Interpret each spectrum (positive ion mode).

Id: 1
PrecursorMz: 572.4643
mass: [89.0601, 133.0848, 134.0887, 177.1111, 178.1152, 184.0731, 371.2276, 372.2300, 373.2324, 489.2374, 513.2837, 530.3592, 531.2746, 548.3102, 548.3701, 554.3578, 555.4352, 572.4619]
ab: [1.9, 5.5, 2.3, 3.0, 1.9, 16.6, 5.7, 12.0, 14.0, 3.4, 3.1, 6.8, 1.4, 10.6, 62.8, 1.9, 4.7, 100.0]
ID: Ion formula probably C29H64NO9+. What was isolated is the M+2 isotope of that ion. It comes off at 2.0 min.

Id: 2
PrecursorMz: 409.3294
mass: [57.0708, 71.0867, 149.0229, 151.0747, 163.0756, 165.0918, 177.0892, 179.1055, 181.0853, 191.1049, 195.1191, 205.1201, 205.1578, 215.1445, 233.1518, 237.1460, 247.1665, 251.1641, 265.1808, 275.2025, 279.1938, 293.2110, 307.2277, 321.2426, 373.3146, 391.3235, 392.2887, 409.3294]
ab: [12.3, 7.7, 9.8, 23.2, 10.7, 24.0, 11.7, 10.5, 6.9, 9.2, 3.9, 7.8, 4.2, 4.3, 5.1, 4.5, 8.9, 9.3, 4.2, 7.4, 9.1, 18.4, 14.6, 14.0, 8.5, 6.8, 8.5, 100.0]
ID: Ion formula probably C25H45O4+. A better scan would help confirm this. It comes off at 2.0 min.
Peaks: 409.3294 C25H45O4+ (precursor) | 391.3235 C25H43O3+ | 321.2426 C20H33O3+ | 307.2277 C19H31O3+ | 293.2110 C18H29O3+ | 279.1938 C17H27O3+ | 265.1808 C16H25O3+ | 251.1641 C15H23O3+ | 215.1445 C15H19O+ | 205.1578 C14H21O+ | 181.0853 C10H13O3+ | 179.1055 C11H15O2+ | 165.0918 C10H13O2+ | 163.0756 C10H11O2+ | 151.0747 C9H11O2+ | 71.0867 C5H11+ | 57.0708 C4H9+

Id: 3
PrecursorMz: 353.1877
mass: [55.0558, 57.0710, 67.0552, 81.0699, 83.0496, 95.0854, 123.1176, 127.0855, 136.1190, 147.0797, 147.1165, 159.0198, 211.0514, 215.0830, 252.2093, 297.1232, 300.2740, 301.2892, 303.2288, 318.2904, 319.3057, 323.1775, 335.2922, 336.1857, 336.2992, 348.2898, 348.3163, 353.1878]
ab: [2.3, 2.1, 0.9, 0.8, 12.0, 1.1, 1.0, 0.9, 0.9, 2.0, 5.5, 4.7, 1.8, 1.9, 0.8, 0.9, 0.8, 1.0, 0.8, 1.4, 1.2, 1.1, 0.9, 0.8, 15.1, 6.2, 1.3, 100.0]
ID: By mass alone: 123.1176 C9H15+, 95.0854 C7H11+, 81.0699 C6H9+, 67.0552 C5H7+, 57.0710 C4H9+. No formula scored well. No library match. It comes off at 2.1 min.

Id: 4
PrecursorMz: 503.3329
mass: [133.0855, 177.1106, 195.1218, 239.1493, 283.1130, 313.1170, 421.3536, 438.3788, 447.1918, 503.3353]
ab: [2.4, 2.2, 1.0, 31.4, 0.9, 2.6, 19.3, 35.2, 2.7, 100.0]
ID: Ion formula probably C28H48NaO6+. A better scan would help confirm this. It comes off at 2.1 min.

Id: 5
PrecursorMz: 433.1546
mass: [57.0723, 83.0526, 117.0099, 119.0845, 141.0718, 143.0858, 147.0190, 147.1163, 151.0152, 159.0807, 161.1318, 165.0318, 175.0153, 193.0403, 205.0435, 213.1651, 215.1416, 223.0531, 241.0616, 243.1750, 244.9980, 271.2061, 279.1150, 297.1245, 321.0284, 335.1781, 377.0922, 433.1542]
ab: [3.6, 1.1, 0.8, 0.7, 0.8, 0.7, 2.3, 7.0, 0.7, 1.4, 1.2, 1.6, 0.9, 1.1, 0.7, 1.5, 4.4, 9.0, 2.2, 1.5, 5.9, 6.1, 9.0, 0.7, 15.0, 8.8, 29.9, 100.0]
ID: Ion formula probably C26H26O4P+. Possibly formed in the source. It comes off at 2.1 min.
Peaks: 433.1542 C26H26O4P+ (precursor) | 377.0922 C22H18O4P+ | 335.1781 C26H23+ | 241.0616 C11H14O4P+ | 213.1651 C16H21+ | 165.0318 C5H10O4P+ | 159.0807 C11H11O+ | 147.1163 C11H15+

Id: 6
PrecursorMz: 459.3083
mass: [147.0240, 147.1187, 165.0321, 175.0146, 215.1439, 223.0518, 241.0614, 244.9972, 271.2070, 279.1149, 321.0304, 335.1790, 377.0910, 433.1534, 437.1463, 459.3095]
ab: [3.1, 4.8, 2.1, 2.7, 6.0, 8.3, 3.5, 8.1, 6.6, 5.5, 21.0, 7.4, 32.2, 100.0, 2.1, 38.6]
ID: Composition C23H48KO6+; not identified further. Another ion of the same compound would help confirm this. Some main peaks are unassigned, so the spectrum may be mixed. It comes off at 2.1 min.

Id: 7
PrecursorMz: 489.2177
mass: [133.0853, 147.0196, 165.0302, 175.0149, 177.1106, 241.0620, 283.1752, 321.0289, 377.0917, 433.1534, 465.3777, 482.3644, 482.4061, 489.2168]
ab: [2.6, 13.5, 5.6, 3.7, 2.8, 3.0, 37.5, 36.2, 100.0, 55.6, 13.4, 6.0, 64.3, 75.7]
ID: Ion formula probably C23H39O7P2+. Another ion of the same compound would help confirm this. It comes off at 2.1 min.
Peaks: 489.2168 C23H39O7P2+ (precursor) | 433.1534 C19H31O7P2+ | 377.0917 C15H23O7P2+ | 321.0289 C11H15O7P2+ | 165.0302 C5H10O4P+ | 147.0196 C5H8O3P+

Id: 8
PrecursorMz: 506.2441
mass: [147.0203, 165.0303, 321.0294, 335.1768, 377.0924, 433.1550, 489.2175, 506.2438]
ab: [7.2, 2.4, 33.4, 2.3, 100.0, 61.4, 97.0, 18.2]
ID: Ion C23H42NO7P2+, likely [M+NH4]+ of C23H38O7P2; structure open. It comes off at 2.1 min.
Peaks: 506.2438 C23H42NO7P2+ (precursor) | 489.2175 C23H39O7P2+ | 433.1550 C19H31O7P2+ | 377.0924 C15H23O7P2+ | 321.0294 C11H15O7P2+ | 147.0203 C5H8O3P+
Ranked candidates for C23H38O7P2 [M+NH4]+: CC(C)(C)c1cc(C(C)(C)C)c(OP2OCC3(CO2)COP(=O)(O)OC3)c(C(C)(C)C)c1 (in silico) 18% | something else 82%

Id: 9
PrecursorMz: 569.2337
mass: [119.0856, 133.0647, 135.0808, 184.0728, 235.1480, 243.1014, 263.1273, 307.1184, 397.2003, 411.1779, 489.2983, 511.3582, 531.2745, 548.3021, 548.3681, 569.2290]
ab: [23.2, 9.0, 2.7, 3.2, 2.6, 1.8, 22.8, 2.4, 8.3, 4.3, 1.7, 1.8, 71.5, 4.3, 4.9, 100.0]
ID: Ion formula probably C33H38KO6+. Another ion of the same compound would help confirm this. It comes off at 2.2 min.

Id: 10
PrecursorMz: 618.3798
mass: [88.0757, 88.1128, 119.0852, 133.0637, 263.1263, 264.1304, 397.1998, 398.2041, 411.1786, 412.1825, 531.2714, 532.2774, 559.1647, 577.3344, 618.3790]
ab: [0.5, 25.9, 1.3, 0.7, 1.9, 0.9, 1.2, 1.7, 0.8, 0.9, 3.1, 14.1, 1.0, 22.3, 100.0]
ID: By mass alone: 119.0852 C9H11+, 88.1128 C5H14N+. No formula scored well. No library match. It comes off at 2.2 min.

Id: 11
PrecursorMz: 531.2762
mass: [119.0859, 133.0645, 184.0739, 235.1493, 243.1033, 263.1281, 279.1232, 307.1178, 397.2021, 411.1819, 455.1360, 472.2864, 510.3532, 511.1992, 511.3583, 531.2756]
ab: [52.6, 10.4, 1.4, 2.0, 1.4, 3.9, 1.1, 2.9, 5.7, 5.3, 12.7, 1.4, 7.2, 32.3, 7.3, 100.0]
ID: Ion formula probably C33H39O6+. Another ion of the same compound would help confirm this. It comes off at 2.2 min.
Peaks: 531.2756 C33H39O6+ (precursor) | 411.1819 C24H27O6+ | 397.2021 C24H29O5+ | 307.1178 C16H19O6+ | 263.1281 C15H19O4+ | 133.0645 C9H9O+ | 119.0859 C9H11+

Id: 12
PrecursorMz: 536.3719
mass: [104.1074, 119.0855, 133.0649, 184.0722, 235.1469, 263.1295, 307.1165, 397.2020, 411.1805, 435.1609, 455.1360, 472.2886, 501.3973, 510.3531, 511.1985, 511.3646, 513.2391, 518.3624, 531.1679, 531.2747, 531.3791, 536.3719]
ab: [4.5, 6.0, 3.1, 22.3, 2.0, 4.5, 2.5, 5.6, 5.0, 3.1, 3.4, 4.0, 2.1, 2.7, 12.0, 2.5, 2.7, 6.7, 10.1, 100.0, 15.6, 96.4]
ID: Composition C27H55NO7P+; not identified further. Some main peaks are unassigned, so the spectrum may be mixed. It comes off at 2.2 min.

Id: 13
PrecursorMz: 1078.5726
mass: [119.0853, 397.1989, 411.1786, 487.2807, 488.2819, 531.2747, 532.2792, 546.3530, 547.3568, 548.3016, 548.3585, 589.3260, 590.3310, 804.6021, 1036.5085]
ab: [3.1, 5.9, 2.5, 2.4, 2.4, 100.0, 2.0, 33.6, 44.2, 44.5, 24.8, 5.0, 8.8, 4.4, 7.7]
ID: Ion formula probably C66H80NO12+. Another ion of the same compound would help confirm this. Some main peaks are unassigned, so the spectrum may be mixed. It comes off at 2.2 min.

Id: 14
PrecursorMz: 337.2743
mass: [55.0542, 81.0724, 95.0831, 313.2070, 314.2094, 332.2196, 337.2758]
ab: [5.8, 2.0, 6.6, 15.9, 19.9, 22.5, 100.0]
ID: Ion formula probably C21H37O3+. It comes off at 2.2 min.

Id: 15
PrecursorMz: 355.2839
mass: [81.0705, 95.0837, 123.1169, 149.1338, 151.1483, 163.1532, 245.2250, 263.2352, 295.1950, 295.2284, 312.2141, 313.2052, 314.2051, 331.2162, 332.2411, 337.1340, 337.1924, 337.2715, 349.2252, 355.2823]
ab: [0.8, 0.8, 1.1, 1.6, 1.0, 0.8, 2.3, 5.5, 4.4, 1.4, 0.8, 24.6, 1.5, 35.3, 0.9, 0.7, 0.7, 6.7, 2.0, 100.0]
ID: Ion formula probably C21H39O4+. It comes off at 2.2 min.

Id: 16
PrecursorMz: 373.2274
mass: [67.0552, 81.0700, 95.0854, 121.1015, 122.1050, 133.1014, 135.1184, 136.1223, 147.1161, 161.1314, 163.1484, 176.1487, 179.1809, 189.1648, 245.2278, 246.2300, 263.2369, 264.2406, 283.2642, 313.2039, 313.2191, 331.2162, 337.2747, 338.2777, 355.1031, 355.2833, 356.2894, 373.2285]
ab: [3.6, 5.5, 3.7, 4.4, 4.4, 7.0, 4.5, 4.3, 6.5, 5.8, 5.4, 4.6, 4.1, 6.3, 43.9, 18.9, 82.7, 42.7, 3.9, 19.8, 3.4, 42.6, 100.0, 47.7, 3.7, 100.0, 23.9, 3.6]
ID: Neutral losses: C2H2O to 331.2162. By mass alone: 163.1484 C12H19+, 133.1014 C10H13+, 81.0700 C6H9+. No formula scored well. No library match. It comes off at 2.2 min.

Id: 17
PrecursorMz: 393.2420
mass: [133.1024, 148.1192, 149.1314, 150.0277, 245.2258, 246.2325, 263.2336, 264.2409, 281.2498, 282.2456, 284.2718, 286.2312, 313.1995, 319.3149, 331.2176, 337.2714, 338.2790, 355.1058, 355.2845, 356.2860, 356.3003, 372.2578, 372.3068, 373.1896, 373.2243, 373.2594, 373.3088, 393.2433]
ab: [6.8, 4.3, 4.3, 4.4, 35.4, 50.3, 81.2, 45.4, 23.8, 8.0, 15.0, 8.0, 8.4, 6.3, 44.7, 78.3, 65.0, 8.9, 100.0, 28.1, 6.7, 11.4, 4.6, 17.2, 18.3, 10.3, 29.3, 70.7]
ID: Composition C21H38KO4+; not identified further. Another ion of the same compound would help confirm this. It comes off at 2.2 min.

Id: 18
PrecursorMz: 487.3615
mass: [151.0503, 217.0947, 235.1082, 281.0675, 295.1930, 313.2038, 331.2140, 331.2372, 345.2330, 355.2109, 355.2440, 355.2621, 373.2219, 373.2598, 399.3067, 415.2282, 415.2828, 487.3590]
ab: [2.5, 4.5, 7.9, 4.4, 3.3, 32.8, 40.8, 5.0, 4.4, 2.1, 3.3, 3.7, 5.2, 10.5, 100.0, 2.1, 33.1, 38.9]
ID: Composition C25H52NaO7+; not identified further. Another ion of the same compound would help confirm this. It comes off at 2.2 min.

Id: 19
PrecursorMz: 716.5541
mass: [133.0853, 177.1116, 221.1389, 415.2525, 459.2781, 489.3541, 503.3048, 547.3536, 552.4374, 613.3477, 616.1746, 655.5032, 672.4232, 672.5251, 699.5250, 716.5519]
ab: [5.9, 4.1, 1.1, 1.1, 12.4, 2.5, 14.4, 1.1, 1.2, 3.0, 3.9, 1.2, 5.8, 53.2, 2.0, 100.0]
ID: Ion formula probably C36H78NO12+. It comes off at 2.3 min.

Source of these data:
Source: Mus musculus
Time: 10 months
Treatment: maternal Mediterranean high-fat diet, no BPA
Material: plasma
Project: Metabolomics Workbench ST000670 - GNPS - Exposure to high fat diets and bisphenol
